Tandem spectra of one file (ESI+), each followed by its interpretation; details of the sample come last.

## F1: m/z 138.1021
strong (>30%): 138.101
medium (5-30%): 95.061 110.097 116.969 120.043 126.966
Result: C7H12N3+; most likely C7H11N3 as [M+H]+. No structure assigned. Observed at 13.5 min.

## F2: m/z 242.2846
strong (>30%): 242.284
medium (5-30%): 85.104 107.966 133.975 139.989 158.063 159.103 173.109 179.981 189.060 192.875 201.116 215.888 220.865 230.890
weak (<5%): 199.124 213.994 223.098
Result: Ion formula probably C16H36N+. Observed at 13.4 min.

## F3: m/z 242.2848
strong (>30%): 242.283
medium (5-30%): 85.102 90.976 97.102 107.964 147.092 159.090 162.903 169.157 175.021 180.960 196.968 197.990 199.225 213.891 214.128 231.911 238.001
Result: Ion formula probably C16H36N+. Observed at 13.6 min.

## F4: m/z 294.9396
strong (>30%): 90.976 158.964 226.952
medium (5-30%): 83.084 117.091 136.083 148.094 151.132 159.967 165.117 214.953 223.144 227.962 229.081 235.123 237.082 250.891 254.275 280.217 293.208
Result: Likely salt cluster ion: C4H4O8Na5+. This scan alone may not settle the call. Estimated probability 0.94. Observed at 13.6 min.

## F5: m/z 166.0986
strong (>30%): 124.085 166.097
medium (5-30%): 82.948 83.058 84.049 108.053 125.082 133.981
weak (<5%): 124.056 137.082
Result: Ion formula C8H12N3O+; adduct and structure open. This scan alone may not settle the call. Observed at 13.5 min.

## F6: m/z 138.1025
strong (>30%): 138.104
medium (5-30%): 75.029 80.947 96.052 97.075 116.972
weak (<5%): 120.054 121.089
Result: Ion formula C7H12N3+; adduct and structure open. This scan alone may not settle the call. Observed at 13.5 min.

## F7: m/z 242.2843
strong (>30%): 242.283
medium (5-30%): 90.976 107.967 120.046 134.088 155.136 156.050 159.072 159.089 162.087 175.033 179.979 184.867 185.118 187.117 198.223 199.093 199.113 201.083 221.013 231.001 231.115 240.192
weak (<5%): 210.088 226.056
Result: Ion formula probably C16H36N+. Observed at 13.5 min.

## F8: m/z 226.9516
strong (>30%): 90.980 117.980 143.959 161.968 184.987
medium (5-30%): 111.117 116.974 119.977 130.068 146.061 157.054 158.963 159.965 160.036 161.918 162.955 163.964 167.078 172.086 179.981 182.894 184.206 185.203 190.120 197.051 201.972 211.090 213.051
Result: Likely inorganic or metal-containing ion. This scan alone may not settle the call. Estimated probability 0.78. Observed at 13.4 min.

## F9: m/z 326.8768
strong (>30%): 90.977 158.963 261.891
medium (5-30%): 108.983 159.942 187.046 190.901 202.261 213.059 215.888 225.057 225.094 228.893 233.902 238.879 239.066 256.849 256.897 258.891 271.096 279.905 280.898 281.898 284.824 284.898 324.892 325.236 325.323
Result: Likely inorganic or metal-containing ion. This scan alone may not settle the call. Estimated probability 0.70. Observed at 13.6 min.

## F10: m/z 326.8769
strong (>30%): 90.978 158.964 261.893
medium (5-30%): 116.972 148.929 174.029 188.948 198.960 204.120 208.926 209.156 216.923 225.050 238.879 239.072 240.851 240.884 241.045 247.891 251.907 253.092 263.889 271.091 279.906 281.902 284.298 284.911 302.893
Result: Likely inorganic or metal-containing ion. This scan alone may not settle the call. Estimated probability 0.72. Observed at 13.6 min.

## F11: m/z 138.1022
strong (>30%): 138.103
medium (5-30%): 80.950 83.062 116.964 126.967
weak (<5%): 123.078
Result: Ion formula probably C7H12N3+. Observed at 13.4 min.

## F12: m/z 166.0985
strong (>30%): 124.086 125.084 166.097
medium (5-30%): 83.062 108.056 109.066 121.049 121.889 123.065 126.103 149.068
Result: Ion formula probably C8H12N3O+. This scan alone may not settle the call. Estimated probability 0.72. Observed at 13.4 min.
Peak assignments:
  166.097: precursor
  124.086: C6H10N3+ loss of C2H2O
  108.056: C5H6N3+ loss of C3H6O
  83.062: C4H7N2+ loss of C4H5NO

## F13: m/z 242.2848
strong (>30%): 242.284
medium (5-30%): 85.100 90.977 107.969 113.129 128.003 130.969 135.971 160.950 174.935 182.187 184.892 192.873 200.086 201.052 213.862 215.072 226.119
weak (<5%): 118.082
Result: Ion formula C16H36N+; adduct and structure open. This scan alone may not settle the call. Observed at 13.5 min.

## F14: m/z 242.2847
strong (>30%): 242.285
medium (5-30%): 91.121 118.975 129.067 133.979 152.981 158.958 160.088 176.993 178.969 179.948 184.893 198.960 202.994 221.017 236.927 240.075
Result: Ion formula probably C16H36N+. Observed at 13.5 min.

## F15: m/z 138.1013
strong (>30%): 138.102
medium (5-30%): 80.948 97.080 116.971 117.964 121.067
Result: Ion formula C7H12N3+; adduct and structure open. This scan alone may not settle the call. Observed at 13.5 min.

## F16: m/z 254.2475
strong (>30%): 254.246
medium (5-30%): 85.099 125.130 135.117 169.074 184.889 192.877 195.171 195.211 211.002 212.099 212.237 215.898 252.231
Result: Ion formula probably C16H32NO+. This scan alone may not settle the call. Observed at 13.6 min.

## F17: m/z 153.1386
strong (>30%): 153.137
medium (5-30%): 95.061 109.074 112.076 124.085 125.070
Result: Ion formula probably C9H17N2+. Observed at 13.6 min.

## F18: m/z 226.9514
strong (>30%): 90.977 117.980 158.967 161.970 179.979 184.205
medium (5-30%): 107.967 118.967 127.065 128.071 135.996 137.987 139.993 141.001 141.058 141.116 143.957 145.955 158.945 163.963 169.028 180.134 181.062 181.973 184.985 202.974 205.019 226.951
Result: Likely inorganic or metal-containing ion. This scan alone may not settle the call. Estimated probability 0.78. Observed at 13.4 min.

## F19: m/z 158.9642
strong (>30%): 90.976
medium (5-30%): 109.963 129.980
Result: Likely salt cluster ion: C2H2O4Na3+. This scan alone may not settle the call. Estimated probability 0.95. Observed at 13.4 min.

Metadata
Organism or sample type: Citrus sinensis
Mass spectrometer: maXis 4G
Preparation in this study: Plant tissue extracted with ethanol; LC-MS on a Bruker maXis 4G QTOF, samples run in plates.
Strain: Hamlin
Genotype: rootstock: Swingle
Material: Leaf
Health: Survivor
Hlb disease rating: 1
Data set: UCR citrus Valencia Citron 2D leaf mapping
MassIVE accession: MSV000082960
